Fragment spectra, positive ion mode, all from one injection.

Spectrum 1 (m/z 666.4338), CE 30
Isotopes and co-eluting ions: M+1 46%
86.0967 (5, C5H12N+), 119.9508 (4), 139.1068 (6), 184.0734 (100, C9H12O4+•), 200.2295 (5), 231.7465 (5), 383.1467 (6), 398.3185 (5)
ID: Tentative composition C33H65NO10P+. Class: Glycerophospholipids. tR 1.3 min.

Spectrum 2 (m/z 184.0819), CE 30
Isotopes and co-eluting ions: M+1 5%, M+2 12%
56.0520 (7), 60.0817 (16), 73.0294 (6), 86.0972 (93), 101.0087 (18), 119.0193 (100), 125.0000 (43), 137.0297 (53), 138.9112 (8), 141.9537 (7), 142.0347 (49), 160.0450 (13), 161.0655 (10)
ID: Unknown. tR 1.3 min.

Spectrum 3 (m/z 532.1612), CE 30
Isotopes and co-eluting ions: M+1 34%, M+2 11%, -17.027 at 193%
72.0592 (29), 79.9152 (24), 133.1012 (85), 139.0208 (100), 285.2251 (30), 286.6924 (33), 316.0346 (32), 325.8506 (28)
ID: Ion formula C30H30NO4S2+; adduct and structure open. This ion alone may not settle the call. tR 1.3 min.

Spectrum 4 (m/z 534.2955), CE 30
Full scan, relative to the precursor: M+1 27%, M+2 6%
86.0971 (66, C5H12N+), 145.9333 (18), 162.9557 (100, C2H5KO4P+), 210.7706 (18), 271.9342 (20), 311.8585 (23), 313.2718 (22), 475.2217 (32), 534.2941 (30, C24H50KNO7P+ precursor)
ID: Likely the lipid LPC 16:0 (C24H50NO7P, [M+K]+). This ion alone may not settle the call. tR 1.3 min.

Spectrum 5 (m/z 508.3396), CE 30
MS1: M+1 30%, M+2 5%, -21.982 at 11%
104.1078 (43, C5H14NO+), 184.0733 (100, C9H12O4+•), 265.9038 (23), 268.8928 (22)
ID: Likely the lipid LPC 17:1 (C25H50NO7P, [M+H]+). tR 1.3 min.

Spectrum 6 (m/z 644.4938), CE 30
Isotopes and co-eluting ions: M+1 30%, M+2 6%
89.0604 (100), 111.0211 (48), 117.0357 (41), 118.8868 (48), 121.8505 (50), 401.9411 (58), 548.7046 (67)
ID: Tentative composition C32H70NO11+. Some main peaks are unassigned, so the spectrum may be mixed. tR 1.3 min.

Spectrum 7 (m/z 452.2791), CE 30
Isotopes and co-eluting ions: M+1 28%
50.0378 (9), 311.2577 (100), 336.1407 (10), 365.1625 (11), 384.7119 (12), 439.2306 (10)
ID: Ion formula C21H43NO7P+; adduct and structure open. This scan alone may not settle the call. tR 1.4 min.

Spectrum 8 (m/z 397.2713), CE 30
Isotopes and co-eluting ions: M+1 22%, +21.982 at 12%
57.0708 (58, C4H9+), 75.0448 (100, C3H7O2+), 98.9843 (53, H4O4P+), 392.2944 (52)
ID: Likely the lipid PA O-16:0 (C19H41O6P, [M+H]+). tR 1.4 min.

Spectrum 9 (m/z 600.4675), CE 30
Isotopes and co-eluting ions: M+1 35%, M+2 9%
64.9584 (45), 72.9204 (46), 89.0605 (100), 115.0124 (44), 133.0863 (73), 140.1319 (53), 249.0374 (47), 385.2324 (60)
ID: Ion formula C30H66NO10+; adduct and structure open. tR 1.4 min.

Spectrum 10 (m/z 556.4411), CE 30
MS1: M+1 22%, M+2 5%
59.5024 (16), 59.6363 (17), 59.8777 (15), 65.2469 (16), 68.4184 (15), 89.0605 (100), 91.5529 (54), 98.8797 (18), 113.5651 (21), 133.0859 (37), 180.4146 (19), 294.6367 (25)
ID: Tentative composition C28H62NO9+. This scan alone may not settle the call. Some main peaks are unassigned, so the spectrum may be mixed. tR 1.4 min.

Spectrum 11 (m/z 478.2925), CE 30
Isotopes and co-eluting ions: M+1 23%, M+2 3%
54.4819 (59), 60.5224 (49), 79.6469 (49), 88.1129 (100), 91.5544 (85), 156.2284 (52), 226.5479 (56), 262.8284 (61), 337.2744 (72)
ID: Likely the lipid LPE 18:2 (C23H44NO7P, [M+H]+). Some main peaks are unassigned, so the spectrum may be mixed. tR 1.4 min.

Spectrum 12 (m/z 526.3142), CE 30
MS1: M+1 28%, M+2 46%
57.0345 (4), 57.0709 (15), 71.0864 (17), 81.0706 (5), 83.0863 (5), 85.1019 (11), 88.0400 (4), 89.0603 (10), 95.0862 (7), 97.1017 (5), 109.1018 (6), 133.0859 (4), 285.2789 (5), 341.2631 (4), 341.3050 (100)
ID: Ion formula C24H49NO9P+; adduct and structure open. tR 1.4 min.

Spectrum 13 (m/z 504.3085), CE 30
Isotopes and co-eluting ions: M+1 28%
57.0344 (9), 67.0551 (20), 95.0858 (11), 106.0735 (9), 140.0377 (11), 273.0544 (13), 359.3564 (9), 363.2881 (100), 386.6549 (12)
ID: Tentative composition C25H47NO7P+. tR 1.4 min.

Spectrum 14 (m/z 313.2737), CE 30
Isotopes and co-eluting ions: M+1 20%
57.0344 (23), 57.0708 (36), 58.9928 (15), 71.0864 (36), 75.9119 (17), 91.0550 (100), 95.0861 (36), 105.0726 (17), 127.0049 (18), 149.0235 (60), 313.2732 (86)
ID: Unknown. tR 1.4 min.

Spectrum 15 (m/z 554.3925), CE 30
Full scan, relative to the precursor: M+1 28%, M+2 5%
86.0973 (7, C5H12N+), 104.1075 (85, C5H14NO+), 184.0734 (100), 478.3283 (8), 496.3393 (50)
ID: C26H57N3O7P+; most likely C26H53N2O7P as [M+NH4]+. No structure assigned. tR 1.4 min.

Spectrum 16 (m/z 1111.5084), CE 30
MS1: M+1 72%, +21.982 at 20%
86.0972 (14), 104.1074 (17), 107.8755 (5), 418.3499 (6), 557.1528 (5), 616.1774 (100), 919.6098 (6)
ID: Unknown. tR 1.4 min.

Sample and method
Organism: Homo sapiens
Instrument: Thermo Q Exactive Orbitrap
Clinical group: healthy control
Method: reversed-phase C18, positive mode
Extract: methanol
Material: whole blood
Run details: sample source: Whole blood; chromatography: Reversed phase; Phenomenex Kinetex C18 (30 x 2.1mm,1.7um)
Title: Untargeted lipidomics characterization of blood samples from patients with maple syrup urine disease (MSUD) in comparison to healthy controls
